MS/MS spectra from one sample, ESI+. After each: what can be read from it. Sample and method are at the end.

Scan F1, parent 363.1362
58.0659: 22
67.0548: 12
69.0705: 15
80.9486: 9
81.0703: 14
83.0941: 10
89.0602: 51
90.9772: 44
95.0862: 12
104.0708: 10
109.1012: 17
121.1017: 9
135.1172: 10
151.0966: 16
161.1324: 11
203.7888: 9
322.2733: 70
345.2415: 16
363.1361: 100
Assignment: Fragments with one fitting formula: 135.1172 C10H15+, 121.1017 C9H13+, 109.1012 C8H13+, 104.0708 C4H10NO2+, 95.0862 C7H11+, 89.0602 C4H9O2+, 81.0703 C6H9+, 69.0705 C5H9+, 67.0548 C5H7+. Often a marker: 89.0602 (polyethylene glycol unit); isomers are possible. Eluted at 22.4 min.

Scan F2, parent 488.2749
69.0706: 16 (C5H9+)
73.0290: 11 (C3H5O2+)
80.9484: 12
81.0704: 14 (C6H9+)
83.0861: 11 (C6H11+)
90.9773: 14
95.0860: 13 (C7H11+)
97.1019: 5 (C7H13+)
107.0860: 4 (C8H11+)
109.1015: 10 (C8H13+)
120.9665: 45
121.1014: 4 (C9H13+)
135.1171: 4 (C10H15+)
158.9643: 4
164.0091: 28 (C2H8NNaO4P+)
216.9241: 9
226.9515: 5
325.2743: 40 (C20H37O3+)
326.2776: 9
445.2336: 24 (C20H39NaO7P+ (loss of C2H5N))
446.2347: 4
488.2744: 100 (C22H44NNaO7P+ precursor)
Assignment: Composition C22H44NNaO7P+; not identified further. Class: Glycerophospholipids. Eluted at 22.4 min.

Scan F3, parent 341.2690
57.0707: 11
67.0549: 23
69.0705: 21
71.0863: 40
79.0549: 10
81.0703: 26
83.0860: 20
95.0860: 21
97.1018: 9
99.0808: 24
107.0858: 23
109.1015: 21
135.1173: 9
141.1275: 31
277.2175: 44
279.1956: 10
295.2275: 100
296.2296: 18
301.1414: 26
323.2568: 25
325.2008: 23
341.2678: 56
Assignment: Precursor loses C2H6O to 295.2275. Fragments with one fitting formula: 135.1173 C10H15+, 109.1015 C8H13+, 107.0858 C8H11+, 99.0808 C6H11O+, 97.1018 C7H13+, 95.0860 C7H11+, 83.0860 C6H11+, 81.0703 C6H9+, 79.0549 C6H7+, 69.0705 C5H9+, 67.0549 C5H7+. Eluted at 22.3 min.

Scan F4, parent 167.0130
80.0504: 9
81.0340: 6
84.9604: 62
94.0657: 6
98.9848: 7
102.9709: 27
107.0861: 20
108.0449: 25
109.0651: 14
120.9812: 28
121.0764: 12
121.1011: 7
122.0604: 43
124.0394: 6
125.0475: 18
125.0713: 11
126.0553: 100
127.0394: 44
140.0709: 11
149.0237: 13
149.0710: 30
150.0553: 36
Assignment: Not annotated. Eluted at 22.4 min.

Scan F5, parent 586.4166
57.0706: 2
71.0863: 3
81.0704: 2
85.1020: 2
89.0604: 12 (C4H9O2+)
95.0860: 2
133.0865: 5 (C6H13O3+)
177.1128: 2
199.1697: 100 (C12H23O2+)
200.1732: 14
569.3908: 11 (C28H57O11+ (loss of NH3))
570.3929: 4
586.4186: 11 (C28H60NO11+ precursor)
Assignment: [M+NH4]+ of C28H56O11, probably CCCCCCCCCC(=O)OCCOCCOCCOCCOCCOCCOCCOCCOCCO. Class: Fatty Acyls. Eluted at 22.4 min.
Structure candidates for C28H56O11 [M+NH4]+, most likely first: CCCCCCCCCC(=O)OCCOCCOCCOCCOCCOCCOCCOCCOCCO, p=0.71; not listed, p=0.29

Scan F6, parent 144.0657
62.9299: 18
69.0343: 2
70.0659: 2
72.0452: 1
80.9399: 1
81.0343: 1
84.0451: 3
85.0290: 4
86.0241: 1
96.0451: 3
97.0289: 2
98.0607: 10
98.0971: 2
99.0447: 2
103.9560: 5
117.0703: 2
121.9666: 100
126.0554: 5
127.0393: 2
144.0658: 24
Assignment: Composition C6H10NO3+; not identified further. This scan alone may not settle the call. Some main peaks are unassigned, so the spectrum may be mixed. Eluted at 22.3 min.

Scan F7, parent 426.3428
57.0708: 17 (C4H9+)
57.0732: 3
69.0704: 4
71.0863: 39 (C5H11+)
73.0654: 4 (C4H9O+)
85.1020: 27 (C6H13+)
87.0447: 4
89.0603: 100 (C4H9O2+)
95.0862: 3
107.0709: 4
109.1016: 3
133.0862: 34 (C6H13O3+)
151.0950: 3
177.1124: 15 (C8H17O4+)
215.2019: 5 (C13H27O2+)
259.2271: 4
283.1751: 15
358.1505: 4
359.1444: 9
409.3164: 100
410.3226: 24
426.3454: 16 (C21H48NO7+ precursor)
Assignment: Tentatively CCCCCCCCCOCCOCCOCCOCCOCCOCCO (C21H44O7, [M+NH4]+). Class: Organooxygen compounds. Eluted at 22.3 min.
Structure candidates for C21H44O7 [M+NH4]+, most likely first: CCCCCCCCCOCCOCCOCCOCCOCCOCCO, p=0.61; not listed, p=0.39

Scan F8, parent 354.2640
59.0500: 24 (C3H7O+)
67.0550: 19 (C5H7+)
69.0707: 16 (C5H9+)
71.0863: 41 (C5H11+)
76.0400: 43 (C2H6NO2+)
79.0548: 11 (C6H7+)
81.0706: 31 (C6H9+)
83.0861: 28 (C6H11+)
87.0446: 15 (C4H7O2+)
93.0704: 11 (C7H9+)
95.0862: 29 (C7H11+)
99.0811: 34 (C6H11O+)
103.0759: 100 (C5H11O2+)
105.0702: 12 (C8H9+)
121.1013: 12 (C9H13+)
135.1170: 10 (C10H15+)
147.1169: 33 (C11H15+)
165.1275: 9 (C11H17O+)
175.0968: 31 (C8H15O4+)
261.2220: 9 (C18H29O+ (loss of C2H7NO3))
279.2326: 45 (C18H31O2+ (loss of C2H5NO2))
354.2642: 81 (C20H36NO4+ precursor)
Assignment: A weak lead: FA 18:2;O amide of glycine, C20H35NO4, [M+H]+. Eluted at 22.3 min.

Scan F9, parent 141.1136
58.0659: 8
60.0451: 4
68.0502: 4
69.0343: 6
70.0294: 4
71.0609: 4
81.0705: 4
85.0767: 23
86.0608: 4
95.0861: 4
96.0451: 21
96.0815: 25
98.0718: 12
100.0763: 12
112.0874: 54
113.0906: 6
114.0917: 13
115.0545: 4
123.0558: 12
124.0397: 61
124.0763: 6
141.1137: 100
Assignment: Ion C6H13N4+, likely [M+H]+ of C6H12N4; structure open. Eluted at 22.3 min.

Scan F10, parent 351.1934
55.0549: 10 (C4H7+)
67.0550: 18 (C5H7+)
69.0707: 14 (C5H9+)
69.9467: 7
79.0550: 7 (C6H7+)
81.0704: 44 (C6H9+)
83.0859: 10 (C6H11+)
90.0555: 100
93.0706: 12 (C7H9+)
95.0860: 41 (C7H11+)
97.1015: 8 (C7H13+)
101.0607: 11 (C5H9O2+)
105.0698: 12 (C8H9+)
107.0857: 12 (C8H11+)
109.1014: 30 (C8H13+)
121.1012: 12 (C9H13+)
123.1171: 10 (C9H15+)
133.1019: 12 (C10H13+)
159.8856: 7
177.1284: 8 (C12H17O+)
202.8267: 8
263.2365: 8
Assignment: Ion formula probably C21H28NaO3+. This scan alone may not settle the call. Eluted at 22.3 min.

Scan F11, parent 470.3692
53.0031: 4
57.0707: 12 (C4H9+)
71.0863: 36 (C5H11+)
73.0657: 4
85.1017: 30 (C6H13+)
87.0446: 5 (C4H7O2+)
89.0604: 100 (C4H9O2+)
90.0635: 3
95.0862: 4 (C7H11+)
113.0982: 3
121.1009: 5 (C9H13+)
130.0976: 3
133.0863: 30 (C6H13O3+)
177.1121: 7 (C8H17O4+)
215.2016: 5 (C13H27O2+)
327.2015: 19
345.6920: 3
376.6669: 4
410.4217: 4
453.3444: 67 (C23H49O8+ (loss of NH3))
454.3454: 22
470.3690: 21 (C23H52NO8+ precursor)
Assignment: Tentatively CCCCCCCCCOCCOCCOCCOCCOCCOCCOCCO or a related isomer (C23H48O8, [M+NH4]+). Class: Organooxygen compounds. Eluted at 22.3 min.
Structure candidates for C23H48O8 [M+NH4]+, most likely first: CCCCCCCCCOCCOCCOCCOCCOCCOCCOCCO, p=0.39; not listed, p=0.61

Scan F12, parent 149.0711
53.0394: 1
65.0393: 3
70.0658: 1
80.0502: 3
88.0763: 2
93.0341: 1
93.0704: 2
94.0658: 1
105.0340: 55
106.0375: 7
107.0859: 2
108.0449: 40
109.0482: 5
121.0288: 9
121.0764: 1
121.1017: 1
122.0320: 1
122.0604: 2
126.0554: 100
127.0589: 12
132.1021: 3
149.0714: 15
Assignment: Ion formula probably C8H9N2O+. Eluted at 22.2 min.

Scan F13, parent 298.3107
55.0550: 3
57.0707: 15 (C4H9+)
60.0816: 19 (C3H10N+)
67.0550: 10 (C5H7+)
69.0706: 10 (C5H9+)
71.0499: 26 (C4H7O+)
71.0863: 11 (C5H11+)
81.0705: 18 (C6H9+)
83.0863: 9 (C6H11+)
85.1018: 6 (C6H13+)
95.0861: 21 (C7H11+)
97.1017: 8 (C7H13+)
99.0922: 2
109.1017: 12 (C8H13+)
119.0858: 3
123.1171: 5 (C9H15+)
130.9388: 4
187.0016: 4
239.2373: 100 (C16H31O+ (loss of C3H9N))
240.2408: 26
268.2643: 3
298.3109: 80 (C19H40NO+ precursor)
Assignment: Ion C19H40NO+, likely [M]+ of C19H40NO; structure open. Eluted at 22.3 min.
Structure candidates for C19H40NO [M]+, most likely first: CCCCCCCCCCCCC(=O)CCC[N+](C)(C)C (in silico), p=0.15; trimethyl(5-oxohexadecyl)azanium, CCCCCCCCCCCC(=O)CCCC[N+](C)(C)C, p=0.05; not listed, p=0.80

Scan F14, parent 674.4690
57.0706: 3
59.0500: 1
71.0863: 5 (C5H11+)
81.0705: 1
85.1018: 2
89.0604: 15 (C4H9O2+)
95.0860: 3
133.0863: 8 (C6H13O3+)
177.1124: 1
199.1697: 100 (C12H23O2+)
200.1732: 13
331.2486: 1
657.4427: 9 (C32H65O13+ (loss of NH3))
658.4424: 4
674.4700: 22 (C32H68NO13+ precursor)
Assignment: [M+NH4]+ of C32H64O13, probably CCCCCCCCCC(=O)OCCOCCOCCOCCOCCOCCOCCOCCOCCOCCOCCO. Class: Fatty Acyls. Eluted at 22.4 min.
Structure candidates for C32H64O13 [M+NH4]+, most likely first: CCCCCCCCCC(=O)OCCOCCOCCOCCOCCOCCOCCOCCOCCOCCOCCO, p=0.76; not listed, p=0.24

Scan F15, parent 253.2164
55.0550: 24 (C4H7+)
57.0706: 66 (C4H9+)
67.0548: 20 (C5H7+)
69.0705: 63 (C5H9+)
72.0451: 100
81.0704: 51 (C6H9+)
83.0861: 60 (C6H11+)
85.0292: 69 (C4H5O2+)
91.0547: 20 (C7H7+)
93.0703: 20 (C7H9+)
95.0860: 63 (C7H11+)
97.1016: 20 (C7H13+)
98.9846: 56
107.0858: 20 (C8H11+)
109.1017: 53 (C8H13+)
119.0860: 19 (C9H11+)
122.0600: 21
123.0806: 20 (C8H11O+)
194.0804: 18
197.1178: 89
208.0968: 21
236.0913: 52
Assignment: Ion formula probably C16H29O2+. Eluted at 22.2 min.

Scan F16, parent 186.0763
69.0341: 12 (C4H5O+)
80.0501: 10 (C5H6N+)
81.0341: 23 (C5H5O+)
83.0861: 26 (C6H11+)
84.0451: 14 (C4H6NO+)
85.0291: 15 (C4H5O2+)
88.0221: 100
96.0449: 10 (C5H6NO+ (loss of C3H6O3))
98.0605: 10 (C5H8NO+ (loss of C3H4O3))
99.0445: 5 (C5H7O2+ (loss of C3H5NO2))
121.9666: 16
122.0604: 74 (C7H8NO+ (loss of CH2O2 + H2O))
126.0553: 34 (C6H8NO2+ (loss of C2H4O2))
127.0399: 6 (C6H7O3+ (loss of C2H5NO))
138.0552: 31 (C7H8NO2+ (loss of CH4O2))
144.0658: 48 (C6H10NO3+ (loss of C2H2O))
145.0663: 10
146.0814: 12
150.0552: 27 (C8H8NO2+ (loss of 2 H2O))
168.0656: 28 (C8H10NO3+ (loss of H2O))
169.0976: 11
186.0765: 79 (C8H12NO4+ precursor)
Assignment: Composition C8H12NO4+; not identified further. Eluted at 22.4 min.
Structure candidates, most likely first: N-Acetyl-D-Mannosamine, CC(=O)NC(C=O)C(O)C(O)C(O)CO as [M+H-2H2O]+, p=0.21; 2-Acetamidoglucal, CC(=O)NC1=COC(CO)C(O)C1O as [M+H-H2O]+, p=0.06; CC(=O)NC1C2OCC(O2)C(O)C1O as [M+H-H2O]+, p=0.04; not listed, p=0.69

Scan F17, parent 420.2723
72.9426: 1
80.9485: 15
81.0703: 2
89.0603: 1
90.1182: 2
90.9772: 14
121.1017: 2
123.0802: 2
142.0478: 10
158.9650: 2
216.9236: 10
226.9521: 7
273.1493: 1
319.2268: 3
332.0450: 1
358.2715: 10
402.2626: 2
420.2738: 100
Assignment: Ion C22H39NNaO5+, likely [M+Na]+ of C22H39NO5; structure open. Eluted at 22.3 min.

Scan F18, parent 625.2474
71.0837: 1
151.1100: 2
195.0634: 25 (C8H12NaO4+)
199.1698: 11 (C12H23O2+)
216.1145: 2
248.3135: 2
271.1064: 2
281.1000: 44 (C12H18NaO6+)
282.1043: 6
367.1373: 21 (C16H24NaO8+)
368.1433: 2
448.3854: 2
453.1742: 11 (C20H30NaO10+)
539.2062: 3
540.2068: 2
559.2061: 2 (C25H35O14+ (loss of C3H7Na))
625.2465: 100 (C28H42NaO14+ precursor)
Assignment: Tentatively CC1CC(=O)OC(C)CC(=O)OC(C)CC(=O)OC(C)CC(=O)OC(C)CC(=O)OC(C)CC(=O)OC(C)CC(=O)O1 (C28H42O14, [M+Na]+). Class: Carboxylic acids and derivatives. Eluted at 22.4 min.
Structure candidates for C28H42O14 [M+Na]+, most likely first: CC1CC(=O)OC(C)CC(=O)OC(C)CC(=O)OC(C)CC(=O)OC(C)CC(=O)OC(C)CC(=O)OC(C)CC(=O)O1, p=0.57; CCC1OC(=O)C(CC)OC(=O)C(CC)OC(=O)C(CC)OC(=O)C(CC)OC(=O)C(CC)OC(=O)C(CC)OC1=O, p=0.06; not listed, p=0.37

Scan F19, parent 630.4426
57.0706: 2
71.0863: 4
81.0704: 2
85.1020: 3
89.0604: 13 (C4H9O2+)
95.0862: 2
133.0864: 7 (C6H13O3+)
177.1124: 2
199.1696: 100 (C12H23O2+)
200.1731: 12
613.4189: 9 (C30H61O12+ (loss of NH3))
614.4212: 4
630.4439: 14 (C30H64NO12+ precursor)
Assignment: [M+NH4]+ of C30H60O12, probably CCCCCCCCCC(=O)OCCOCCOCCOCCOCCOCCOCCOCCOCCOCCO. Class: Fatty Acyls. Eluted at 22.4 min.
Structure candidates for C30H60O12 [M+NH4]+, most likely first: CCCCCCCCCC(=O)OCCOCCOCCOCCOCCOCCOCCOCCOCCOCCO, p=0.74; not listed, p=0.26

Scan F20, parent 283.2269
57.0706: 9 (C4H9+)
69.0705: 18 (C5H9+)
81.0703: 25 (C6H9+)
83.0861: 10 (C6H11+)
89.0604: 87
95.0862: 35 (C7H11+)
107.0859: 17 (C8H11+)
109.1017: 25 (C8H13+)
114.9620: 100
121.0647: 8 (C8H9O+)
121.1015: 8 (C9H13+)
123.1173: 7 (C9H15+)
133.0868: 41
133.1011: 8 (C10H13+)
135.1165: 8 (C10H15+)
147.0444: 21
171.0243: 23
177.1136: 8
184.8897: 9
242.2846: 18
265.2160: 47
283.2252: 24 (C17H31O3+ precursor)
Assignment: Ion C17H31O3+, likely [M+H]+ of C17H30O3; structure open. Eluted at 22.4 min.

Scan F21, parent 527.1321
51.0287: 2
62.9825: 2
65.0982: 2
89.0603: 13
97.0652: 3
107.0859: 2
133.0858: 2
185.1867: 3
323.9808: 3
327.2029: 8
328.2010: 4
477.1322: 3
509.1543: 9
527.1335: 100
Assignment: Composition C25H28KO10+; not identified further. Another ion of the same compound would help confirm this. Eluted at 22.4 min.

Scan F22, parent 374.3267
57.0707: 7 (C4H9+)
67.0548: 2
69.0707: 3
71.0863: 7 (C5H11+)
73.0289: 1
81.0707: 2
83.0865: 2
85.1019: 3
95.0862: 5 (C7H11+)
97.1016: 1
107.0858: 1
109.1013: 2
255.2323: 100 (C16H31O2+)
256.2357: 24
374.3273: 53 (C21H44NO4+ precursor)
Assignment: Tentatively bis(2-hydroxyethyl)-methyl-(2-tetradecanoyloxyethyl)azanium, CCCCCCCCCCCCCC(=O)OCC[N+](C)(CCO)CCO or a related isomer (C21H44NO4, [M]+). Eluted at 22.3 min.
Structure candidates for C21H44NO4 [M]+, most likely first: bis(2-hydroxyethyl)-methyl-(2-tetradecanoyloxyethyl)azanium, CCCCCCCCCCCCCC(=O)OCC[N+](C)(CCO)CCO, p=0.59; not listed, p=0.41

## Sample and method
Sample origin: Cyrtopodium glutiniferum
Instrument: Q Exactive Plus
Preparation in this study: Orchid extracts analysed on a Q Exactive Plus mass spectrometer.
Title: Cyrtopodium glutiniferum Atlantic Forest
